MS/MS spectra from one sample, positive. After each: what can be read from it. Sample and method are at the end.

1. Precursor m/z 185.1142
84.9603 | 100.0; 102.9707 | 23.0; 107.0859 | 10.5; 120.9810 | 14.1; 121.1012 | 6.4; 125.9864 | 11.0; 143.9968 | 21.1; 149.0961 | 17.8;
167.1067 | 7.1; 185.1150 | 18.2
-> Unknown. Retention 287 s.

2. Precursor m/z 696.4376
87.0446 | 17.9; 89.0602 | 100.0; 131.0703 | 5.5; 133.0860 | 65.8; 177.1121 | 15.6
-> [M+NH4]+ of C30H62O16, probably HO-PEG15-OH, OCCOCCOCCOCCOCCOCCOCCOCCOCCOCCOCCOCCOCCOCCOCCO. Likely class: Organooxygen compounds. Retention 290 s.
Peak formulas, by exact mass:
- 87.0446: C4H7O2+
- 89.0602: C4H9O2+ (*CCOCCO)
- 131.0703: C6H11O3+
- 133.0860: C6H13O3+ (*CCOCCOCCO)
- 177.1121: C8H17O4+ (*CCOCCOCCOCCO)
Chance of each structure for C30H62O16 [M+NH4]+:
- HO-PEG15-OH, OCCOCCOCCOCCOCCOCCOCCOCCOCCOCCOCCOCCOCCOCCOCCO: 89%
- other: 11%

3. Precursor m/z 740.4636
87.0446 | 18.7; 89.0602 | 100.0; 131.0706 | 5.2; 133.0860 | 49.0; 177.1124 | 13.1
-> [M+NH4]+ of C32H66O17, probably HO-PEG16-OH, OCCOCCOCCOCCOCCOCCOCCOCCOCCOCCOCCOCCOCCOCCOCCOCCO. Likely class: Organooxygen compounds. Retention 296 s.
Peak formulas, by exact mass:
- 87.0446: C4H7O2+
- 89.0602: C4H9O2+ (*CCOCCO)
- 131.0706: C6H11O3+
- 133.0860: C6H13O3+ (*CCOCCOCCO)
- 177.1124: C8H17O4+ (*CCOCCOCCOCCO)
Chance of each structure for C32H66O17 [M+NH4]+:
- HO-PEG16-OH, OCCOCCOCCOCCOCCOCCOCCOCCOCCOCCOCCOCCOCCOCCOCCOCCO: 84%
- other: 16%

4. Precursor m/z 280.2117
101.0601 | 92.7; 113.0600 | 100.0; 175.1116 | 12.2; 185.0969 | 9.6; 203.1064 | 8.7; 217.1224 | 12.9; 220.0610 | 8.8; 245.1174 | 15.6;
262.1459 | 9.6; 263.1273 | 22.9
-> Ion formula probably C13H30NO5+. Retention 296 s.
Peak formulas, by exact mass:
- 101.0601: C5H9O2+
- 113.0600: C6H9O2+

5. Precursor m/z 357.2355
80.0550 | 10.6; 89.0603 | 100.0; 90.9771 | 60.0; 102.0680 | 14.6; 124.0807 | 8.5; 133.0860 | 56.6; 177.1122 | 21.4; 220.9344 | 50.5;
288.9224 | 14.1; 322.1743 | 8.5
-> Fragments with one fitting formula: 133.0860 C6H13O3+, 89.0603 C4H9O2+. Commonly read as 133.0860 (polyethylene glycol unit), 89.0603 (polyethylene glycol unit), though other structures fit. Retention 299 s.

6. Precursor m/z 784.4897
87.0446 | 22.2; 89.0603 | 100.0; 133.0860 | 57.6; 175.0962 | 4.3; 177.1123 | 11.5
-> [M+NH4]+ of C34H70O18, probably HO-PEG17-OH, OCCOCCOCCOCCOCCOCCOCCOCCOCCOCCOCCOCCOCCOCCOCCOCCOCCO. Likely class: Organooxygen compounds. Retention 304 s.
Peak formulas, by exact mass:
- 87.0446: C4H7O2+
- 89.0603: C4H9O2+ (*CCOCCO)
- 133.0860: C6H13O3+ (*CCOCCOCCO)
- 175.0962: C8H15O4+
- 177.1123: C8H17O4+ (*CCOCCOCCOCCO)
Chance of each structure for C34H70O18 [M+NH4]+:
- HO-PEG17-OH, OCCOCCOCCOCCOCCOCCOCCOCCOCCOCCOCCOCCOCCOCCOCCOCCOCCO: 87%
- other: 13%

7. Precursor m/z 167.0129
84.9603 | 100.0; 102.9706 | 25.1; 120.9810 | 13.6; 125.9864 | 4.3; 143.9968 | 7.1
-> Likely inorganic or metal-containing ion. Retention 313 s.

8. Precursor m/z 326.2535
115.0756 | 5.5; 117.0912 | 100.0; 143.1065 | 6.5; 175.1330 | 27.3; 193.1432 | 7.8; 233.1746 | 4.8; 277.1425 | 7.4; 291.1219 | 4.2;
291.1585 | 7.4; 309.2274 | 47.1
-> Tentatively PPG (5), CC(O)COC(C)COC(C)COC(C)COC(C)CO or a related isomer (C15H32O6, [M+NH4]+). Likely class: Organooxygen compounds. Retention 318 s.
Peak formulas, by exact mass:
- 115.0756: C6H11O2+
- 117.0912: C6H13O2+
- 143.1065: C8H15O2+
- 175.1330: C9H19O3+
- 193.1432: C9H21O4+
- 233.1746: C12H25O4+
- 309.2274: C15H33O6+
Chance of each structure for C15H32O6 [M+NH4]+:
- PPG (5), CC(O)COC(C)COC(C)COC(C)COC(C)CO: 32%
- OCCCOCCCOCCCOCCCOCCCO: 22%
- CC(O)COCC(C)OCC(C)OCC(C)OCC(C)O (in silico): 6%
- CC(O)COC(C)COCC(C)OCC(C)OCC(C)O: 4%
- CC(O)COCC(C)OC(C)COCC(C)OC(C)CO: 3%
- other: 33%

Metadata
Source given for the study: environmental samples
Acquired on: Q Exactive
Preparation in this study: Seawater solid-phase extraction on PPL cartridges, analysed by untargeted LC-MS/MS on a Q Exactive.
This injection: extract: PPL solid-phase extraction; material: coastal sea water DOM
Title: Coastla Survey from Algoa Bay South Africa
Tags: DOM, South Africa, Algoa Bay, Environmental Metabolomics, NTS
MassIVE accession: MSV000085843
